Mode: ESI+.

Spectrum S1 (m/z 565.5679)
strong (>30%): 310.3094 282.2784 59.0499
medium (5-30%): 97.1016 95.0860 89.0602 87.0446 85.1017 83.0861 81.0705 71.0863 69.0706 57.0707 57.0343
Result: Small ions: 97.1016 C7H13+, 95.0860 C7H11+, 89.0602 C4H9O2+, 87.0446 C4H7O2+, 85.1017 C6H13+, 83.0861 C6H11+, 81.0705 C6H9+, 71.0863 C5H11+, 69.0706 C5H9+, 59.0499 C3H7O+, 57.0707 C4H9+, 57.0343 C3H5O+. Often a marker: 89.0602 (polyethylene glycol unit); isomers are possible. RT = 3697 s

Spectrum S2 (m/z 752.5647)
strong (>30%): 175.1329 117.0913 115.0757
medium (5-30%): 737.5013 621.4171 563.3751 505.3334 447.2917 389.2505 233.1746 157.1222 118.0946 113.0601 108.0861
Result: Small ions: 117.0913 C6H13O2+, 115.0757 C6H11O2+, 113.0601 C6H9O2+. RT = 3708 s

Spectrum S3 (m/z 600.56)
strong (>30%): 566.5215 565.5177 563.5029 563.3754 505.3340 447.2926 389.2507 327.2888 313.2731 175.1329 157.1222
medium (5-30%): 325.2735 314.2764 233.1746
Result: Unassigned. RT = 3699 s

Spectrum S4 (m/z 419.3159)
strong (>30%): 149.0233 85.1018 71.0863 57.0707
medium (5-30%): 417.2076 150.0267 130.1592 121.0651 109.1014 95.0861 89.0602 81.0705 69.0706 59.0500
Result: Small ions: 130.1592 C8H20N+, 121.0651 C8H9O+, 109.1014 C8H13+, 95.0861 C7H11+, 89.0602 C4H9O2+, 85.1018 C6H13+, 81.0705 C6H9+, 71.0863 C5H11+, 69.0706 C5H9+, 59.0500 C3H7O+, 57.0707 C4H9+. Often a marker: 89.0602 (polyethylene glycol unit); isomers are possible. RT = 3699 s

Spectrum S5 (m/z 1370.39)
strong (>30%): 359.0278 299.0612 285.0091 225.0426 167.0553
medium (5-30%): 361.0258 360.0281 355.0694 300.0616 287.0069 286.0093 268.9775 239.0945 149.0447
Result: Reads as siloxane background ion. RT = 3703 s

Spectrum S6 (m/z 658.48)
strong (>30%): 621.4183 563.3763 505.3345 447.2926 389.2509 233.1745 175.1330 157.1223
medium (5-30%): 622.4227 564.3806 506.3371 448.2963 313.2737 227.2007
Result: Not annotated. RT = 3718 s

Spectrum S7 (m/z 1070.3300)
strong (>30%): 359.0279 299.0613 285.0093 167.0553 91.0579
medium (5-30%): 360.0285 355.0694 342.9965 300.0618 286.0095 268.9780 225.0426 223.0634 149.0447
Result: Reads as siloxane background ion. RT = 3703 s

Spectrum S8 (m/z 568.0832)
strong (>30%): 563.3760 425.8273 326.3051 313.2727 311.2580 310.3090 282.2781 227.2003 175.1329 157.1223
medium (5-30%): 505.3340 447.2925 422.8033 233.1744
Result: Unknown. RT = 3712 s

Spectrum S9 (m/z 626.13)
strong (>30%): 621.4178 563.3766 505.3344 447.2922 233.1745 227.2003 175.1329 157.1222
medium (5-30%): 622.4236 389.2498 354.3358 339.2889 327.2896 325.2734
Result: Unknown. RT = 3712 s

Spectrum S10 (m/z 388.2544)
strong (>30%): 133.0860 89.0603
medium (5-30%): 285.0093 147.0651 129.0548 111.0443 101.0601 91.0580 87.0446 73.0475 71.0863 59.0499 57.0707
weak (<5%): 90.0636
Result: Small ions: 111.0443 C6H7O2+, 101.0601 C5H9O2+, 89.0603 C4H9O2+, 87.0446 C4H7O2+, 71.0863 C5H11+, 59.0499 C3H7O+, 57.0707 C4H9+. Often a marker: 89.0603 (polyethylene glycol unit); isomers are possible. RT = 3699 s

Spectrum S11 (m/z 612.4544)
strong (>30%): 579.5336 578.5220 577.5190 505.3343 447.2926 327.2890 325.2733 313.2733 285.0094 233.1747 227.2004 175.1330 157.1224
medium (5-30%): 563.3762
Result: Not annotated. RT = 3718 s

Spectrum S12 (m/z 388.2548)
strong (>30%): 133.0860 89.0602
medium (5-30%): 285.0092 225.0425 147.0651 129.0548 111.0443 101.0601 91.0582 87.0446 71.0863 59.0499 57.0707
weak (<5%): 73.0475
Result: Small ions: 111.0443 C6H7O2+, 101.0601 C5H9O2+, 89.0602 C4H9O2+, 87.0446 C4H7O2+, 71.0863 C5H11+, 59.0499 C3H7O+, 57.0707 C4H9+. Often a marker: 89.0602 (polyethylene glycol unit); isomers are possible. RT = 3711 s

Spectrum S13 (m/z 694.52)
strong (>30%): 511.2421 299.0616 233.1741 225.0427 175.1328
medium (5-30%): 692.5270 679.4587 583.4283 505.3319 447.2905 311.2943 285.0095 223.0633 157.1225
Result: Reads as siloxane background ion. A better scan would help confirm this. RT = 3704 s

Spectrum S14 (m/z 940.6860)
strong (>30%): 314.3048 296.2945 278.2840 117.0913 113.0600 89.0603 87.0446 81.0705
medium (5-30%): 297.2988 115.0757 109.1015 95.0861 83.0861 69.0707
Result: Small ions: 117.0913 C6H13O2+, 115.0757 C6H11O2+, 113.0600 C6H9O2+, 109.1015 C8H13+, 95.0861 C7H11+, 89.0603 C4H9O2+, 87.0446 C4H7O2+, 83.0861 C6H11+, 81.0705 C6H9+, 69.0707 C5H9+. Often a marker: 89.0603 (polyethylene glycol unit); isomers are possible. RT = 3709 s

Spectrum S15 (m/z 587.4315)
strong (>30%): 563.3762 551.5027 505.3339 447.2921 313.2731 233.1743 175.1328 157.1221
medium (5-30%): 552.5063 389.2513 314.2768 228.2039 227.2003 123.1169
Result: Small ions: 123.1169 C9H15+. RT = 3711 s

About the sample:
Source: Theonella swinhoei
Mass spectrometer: Q Exactive
Study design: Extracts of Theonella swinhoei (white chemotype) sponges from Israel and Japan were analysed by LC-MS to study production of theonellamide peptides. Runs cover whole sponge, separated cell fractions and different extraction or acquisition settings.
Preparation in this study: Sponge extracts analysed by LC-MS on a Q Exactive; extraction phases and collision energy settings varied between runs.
Data set: Theonella swinhoei (white chemotype)
